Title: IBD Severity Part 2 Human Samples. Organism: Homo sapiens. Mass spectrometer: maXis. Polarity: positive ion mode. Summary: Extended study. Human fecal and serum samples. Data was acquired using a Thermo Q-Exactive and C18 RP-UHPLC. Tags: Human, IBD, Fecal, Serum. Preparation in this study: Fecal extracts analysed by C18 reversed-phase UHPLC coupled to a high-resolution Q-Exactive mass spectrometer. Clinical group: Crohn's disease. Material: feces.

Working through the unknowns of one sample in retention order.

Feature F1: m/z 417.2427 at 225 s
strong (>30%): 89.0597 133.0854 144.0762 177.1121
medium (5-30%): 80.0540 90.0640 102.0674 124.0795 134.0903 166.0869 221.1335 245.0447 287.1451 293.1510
Likely magnesium adduct ion: MgC13H37N4O9+.

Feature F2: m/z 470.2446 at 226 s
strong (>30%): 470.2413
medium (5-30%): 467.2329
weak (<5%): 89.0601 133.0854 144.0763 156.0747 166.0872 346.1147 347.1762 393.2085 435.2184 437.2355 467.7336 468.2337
By mass alone: 144.0763 C5H10N3O2+, 133.0854 C6H13O3+, 89.0601 C4H9O2+. Often a marker: 133.0854 (polyethylene glycol unit), 89.0601 (polyethylene glycol unit); isomers are possible. Formula: undetermined. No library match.

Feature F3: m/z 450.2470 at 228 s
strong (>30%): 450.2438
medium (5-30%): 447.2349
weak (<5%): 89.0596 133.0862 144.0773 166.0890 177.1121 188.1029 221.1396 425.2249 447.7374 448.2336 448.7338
By mass alone: 133.0862 C6H13O3+, 89.0596 C4H9O2+. Often a marker: 133.0862 (polyethylene glycol unit), 89.0596 (polyethylene glycol unit); isomers are possible. Formula: undetermined. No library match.

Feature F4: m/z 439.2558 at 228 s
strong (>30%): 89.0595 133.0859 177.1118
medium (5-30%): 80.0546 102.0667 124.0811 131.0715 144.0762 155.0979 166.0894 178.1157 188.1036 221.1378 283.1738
By mass alone: 144.0762 C5H10N3O2+, 133.0859 C6H13O3+, 89.0595 C4H9O2+. Often a marker: 133.0859 (polyethylene glycol unit), 89.0595 (polyethylene glycol unit); isomers are possible. Formula: undetermined. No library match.

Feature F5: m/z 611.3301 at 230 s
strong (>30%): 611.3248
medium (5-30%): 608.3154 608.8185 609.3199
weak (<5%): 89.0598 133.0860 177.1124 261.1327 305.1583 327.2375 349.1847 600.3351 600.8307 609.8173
By mass alone: 133.0860 C6H13O3+, 89.0598 C4H9O2+. Often a marker: 133.0860 (polyethylene glycol unit), 89.0598 (polyethylene glycol unit); isomers are possible. Formula: undetermined. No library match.

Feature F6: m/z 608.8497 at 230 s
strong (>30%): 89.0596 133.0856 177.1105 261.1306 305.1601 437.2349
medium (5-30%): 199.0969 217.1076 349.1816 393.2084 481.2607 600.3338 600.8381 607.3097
By mass alone: 133.0856 C6H13O3+, 89.0596 C4H9O2+. Often a marker: 133.0856 (polyethylene glycol unit), 89.0596 (polyethylene glycol unit); isomers are possible. Formula: undetermined. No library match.

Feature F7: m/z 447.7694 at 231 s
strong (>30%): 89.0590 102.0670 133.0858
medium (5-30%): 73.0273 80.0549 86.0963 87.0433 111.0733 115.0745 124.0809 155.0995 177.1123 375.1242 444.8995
By mass alone: 133.0858 C6H13O3+, 89.0590 C4H9O2+, 87.0433 C4H7O2+, 86.0963 C5H12N+. Often a marker: 133.0858 (polyethylene glycol unit), 89.0590 (polyethylene glycol unit); isomers are possible. Formula: undetermined. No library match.

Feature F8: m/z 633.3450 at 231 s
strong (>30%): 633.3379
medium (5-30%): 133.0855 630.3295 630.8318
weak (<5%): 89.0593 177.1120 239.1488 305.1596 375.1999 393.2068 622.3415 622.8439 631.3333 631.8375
By mass alone: 133.0855 C6H13O3+, 89.0593 C4H9O2+. Often a marker: 133.0855 (polyethylene glycol unit), 89.0593 (polyethylene glycol unit); isomers are possible. Formula: undetermined. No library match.

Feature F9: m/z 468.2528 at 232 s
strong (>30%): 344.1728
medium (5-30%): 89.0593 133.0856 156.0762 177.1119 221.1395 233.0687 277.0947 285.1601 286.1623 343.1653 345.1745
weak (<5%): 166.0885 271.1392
Tentative composition C26H34N3O5+. May be an in-source fragment.
Peaks: 156.0762 C6H10N3O2+; 285.1601 C17H21N2O2+; 343.1653 C19H23N2O4+; 344.1728 C19H24N2O4+•

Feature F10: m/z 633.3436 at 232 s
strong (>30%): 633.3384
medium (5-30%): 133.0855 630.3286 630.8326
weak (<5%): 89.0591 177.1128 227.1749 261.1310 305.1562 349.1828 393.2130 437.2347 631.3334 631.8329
By mass alone: 133.0855 C6H13O3+, 89.0591 C4H9O2+. Often a marker: 133.0855 (polyethylene glycol unit), 89.0591 (polyethylene glycol unit); isomers are possible. Formula: undetermined. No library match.

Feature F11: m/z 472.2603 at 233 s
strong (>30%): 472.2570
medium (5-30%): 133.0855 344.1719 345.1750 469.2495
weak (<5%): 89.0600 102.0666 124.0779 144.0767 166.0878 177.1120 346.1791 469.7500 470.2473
By mass alone: 144.0767 C5H10N3O2+, 133.0855 C6H13O3+, 89.0600 C4H9O2+. Often a marker: 133.0855 (polyethylene glycol unit), 89.0600 (polyethylene glycol unit); isomers are possible. Formula: undetermined. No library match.

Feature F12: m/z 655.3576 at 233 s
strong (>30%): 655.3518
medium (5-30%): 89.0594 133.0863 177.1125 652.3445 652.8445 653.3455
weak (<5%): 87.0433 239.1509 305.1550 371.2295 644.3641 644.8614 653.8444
By mass alone: 133.0863 C6H13O3+, 89.0594 C4H9O2+. Often a marker: 133.0863 (polyethylene glycol unit), 89.0594 (polyethylene glycol unit); isomers are possible. Formula: undetermined. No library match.

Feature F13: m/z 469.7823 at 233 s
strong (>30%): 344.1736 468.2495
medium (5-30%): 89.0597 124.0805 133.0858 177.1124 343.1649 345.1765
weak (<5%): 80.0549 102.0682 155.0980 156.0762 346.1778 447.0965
By mass alone: 133.0858 C6H13O3+, 89.0597 C4H9O2+. Formula: undetermined. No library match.

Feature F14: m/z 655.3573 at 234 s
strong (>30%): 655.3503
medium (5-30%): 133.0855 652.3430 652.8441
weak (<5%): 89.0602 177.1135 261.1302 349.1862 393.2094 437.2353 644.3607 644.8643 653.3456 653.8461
By mass alone: 133.0855 C6H13O3+, 89.0602 C4H9O2+. Often a marker: 133.0855 (polyethylene glycol unit), 89.0602 (polyethylene glycol unit); isomers are possible. Formula: undetermined. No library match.

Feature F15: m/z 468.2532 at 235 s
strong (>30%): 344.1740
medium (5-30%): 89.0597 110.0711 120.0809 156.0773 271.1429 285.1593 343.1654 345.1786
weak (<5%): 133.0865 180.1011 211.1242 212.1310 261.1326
Tentative composition C26H34N3O5+. May be an in-source fragment.

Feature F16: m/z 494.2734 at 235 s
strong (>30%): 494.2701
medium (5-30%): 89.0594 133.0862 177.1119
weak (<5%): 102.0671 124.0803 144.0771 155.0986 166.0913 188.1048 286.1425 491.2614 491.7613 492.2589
By mass alone: 133.0862 C6H13O3+, 89.0594 C4H9O2+. Often a marker: 133.0862 (polyethylene glycol unit), 89.0594 (polyethylene glycol unit); isomers are possible. Formula: undetermined. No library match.

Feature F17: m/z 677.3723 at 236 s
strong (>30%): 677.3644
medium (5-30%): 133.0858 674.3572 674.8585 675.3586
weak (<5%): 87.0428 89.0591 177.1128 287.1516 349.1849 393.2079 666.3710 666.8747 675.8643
By mass alone: 133.0858 C6H13O3+, 89.0591 C4H9O2+. Often a marker: 133.0858 (polyethylene glycol unit), 89.0591 (polyethylene glycol unit); isomers are possible. Formula: undetermined. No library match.

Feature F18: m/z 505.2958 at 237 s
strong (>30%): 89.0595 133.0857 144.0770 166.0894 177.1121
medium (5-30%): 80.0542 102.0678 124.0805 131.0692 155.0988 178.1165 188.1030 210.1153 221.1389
By mass alone: 133.0857 C6H13O3+, 89.0595 C4H9O2+. Often a marker: 133.0857 (polyethylene glycol unit), 89.0595 (polyethylene glycol unit); isomers are possible. Formula: undetermined. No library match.

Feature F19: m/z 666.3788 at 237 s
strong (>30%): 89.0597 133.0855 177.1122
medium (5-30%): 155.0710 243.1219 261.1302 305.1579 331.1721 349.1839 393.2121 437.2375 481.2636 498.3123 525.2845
By mass alone: 133.0855 C6H13O3+, 89.0597 C4H9O2+. Often a marker: 133.0855 (polyethylene glycol unit), 89.0597 (polyethylene glycol unit); isomers are possible. Formula: undetermined. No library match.

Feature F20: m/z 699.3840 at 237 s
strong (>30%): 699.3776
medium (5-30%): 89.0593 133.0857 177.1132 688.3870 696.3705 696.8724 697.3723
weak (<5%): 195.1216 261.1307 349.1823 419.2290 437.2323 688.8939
By mass alone: 133.0857 C6H13O3+, 89.0593 C4H9O2+. Often a marker: 133.0857 (polyethylene glycol unit), 89.0593 (polyethylene glycol unit); isomers are possible. Formula: undetermined. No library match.

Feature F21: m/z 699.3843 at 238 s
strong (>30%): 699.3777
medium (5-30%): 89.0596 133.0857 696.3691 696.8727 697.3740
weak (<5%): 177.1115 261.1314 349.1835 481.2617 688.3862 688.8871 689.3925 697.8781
By mass alone: 133.0857 C6H13O3+, 89.0596 C4H9O2+. Often a marker: 133.0857 (polyethylene glycol unit), 89.0596 (polyethylene glycol unit); isomers are possible. Formula: undetermined. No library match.

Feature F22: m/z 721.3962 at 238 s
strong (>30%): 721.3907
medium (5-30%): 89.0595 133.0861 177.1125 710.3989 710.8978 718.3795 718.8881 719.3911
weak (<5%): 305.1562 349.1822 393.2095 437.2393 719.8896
By mass alone: 133.0861 C6H13O3+, 89.0595 C4H9O2+. Often a marker: 133.0861 (polyethylene glycol unit), 89.0595 (polyethylene glycol unit); isomers are possible. Formula: undetermined. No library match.

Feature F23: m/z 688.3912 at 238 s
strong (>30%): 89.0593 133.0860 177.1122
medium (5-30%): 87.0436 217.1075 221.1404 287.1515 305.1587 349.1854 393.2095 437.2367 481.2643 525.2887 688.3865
By mass alone: 133.0860 C6H13O3+, 89.0593 C4H9O2+, 87.0436 C4H7O2+. Often a marker: 133.0860 (polyethylene glycol unit), 89.0593 (polyethylene glycol unit); isomers are possible. Formula: undetermined. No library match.

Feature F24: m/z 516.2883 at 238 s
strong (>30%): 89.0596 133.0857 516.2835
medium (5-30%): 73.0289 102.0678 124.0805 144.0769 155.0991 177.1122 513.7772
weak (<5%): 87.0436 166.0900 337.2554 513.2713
By mass alone: 144.0769 C5H10N3O2+, 133.0857 C6H13O3+, 89.0596 C4H9O2+, 87.0436 C4H7O2+, 73.0289 C3H5O2+. Often a marker: 133.0857 (polyethylene glycol unit), 89.0596 (polyethylene glycol unit); isomers are possible. Formula: undetermined. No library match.

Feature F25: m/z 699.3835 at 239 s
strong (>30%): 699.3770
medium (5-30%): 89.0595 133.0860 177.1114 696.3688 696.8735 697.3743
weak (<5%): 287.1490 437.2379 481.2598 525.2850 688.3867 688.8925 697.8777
By mass alone: 133.0860 C6H13O3+, 89.0595 C4H9O2+. Often a marker: 133.0860 (polyethylene glycol unit), 89.0595 (polyethylene glycol unit); isomers are possible. Formula: undetermined. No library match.

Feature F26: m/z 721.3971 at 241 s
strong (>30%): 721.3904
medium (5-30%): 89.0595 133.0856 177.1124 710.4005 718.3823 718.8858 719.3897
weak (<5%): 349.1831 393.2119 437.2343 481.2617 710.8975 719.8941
By mass alone: 133.0856 C6H13O3+, 89.0595 C4H9O2+. Often a marker: 133.0856 (polyethylene glycol unit), 89.0595 (polyethylene glycol unit); isomers are possible. Formula: undetermined. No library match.

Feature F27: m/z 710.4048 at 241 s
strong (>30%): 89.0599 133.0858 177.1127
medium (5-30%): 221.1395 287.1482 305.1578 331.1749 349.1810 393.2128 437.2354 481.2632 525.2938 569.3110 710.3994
By mass alone: 133.0858 C6H13O3+, 89.0599 C4H9O2+. Often a marker: 133.0858 (polyethylene glycol unit), 89.0599 (polyethylene glycol unit); isomers are possible. Formula: undetermined. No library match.

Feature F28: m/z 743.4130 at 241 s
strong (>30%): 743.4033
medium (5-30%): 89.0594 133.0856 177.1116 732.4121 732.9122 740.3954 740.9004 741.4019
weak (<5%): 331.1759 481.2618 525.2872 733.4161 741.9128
By mass alone: 133.0856 C6H13O3+, 89.0594 C4H9O2+. Often a marker: 133.0856 (polyethylene glycol unit), 89.0594 (polyethylene glycol unit); isomers are possible. Formula: undetermined. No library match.

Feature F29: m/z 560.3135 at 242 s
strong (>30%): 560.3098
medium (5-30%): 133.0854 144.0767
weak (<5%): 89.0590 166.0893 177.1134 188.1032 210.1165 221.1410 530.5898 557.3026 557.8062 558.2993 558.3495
By mass alone: 144.0767 C5H10N3O2+, 133.0854 C6H13O3+, 89.0590 C4H9O2+. Often a marker: 133.0854 (polyethylene glycol unit), 89.0590 (polyethylene glycol unit); isomers are possible. Formula: undetermined. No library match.
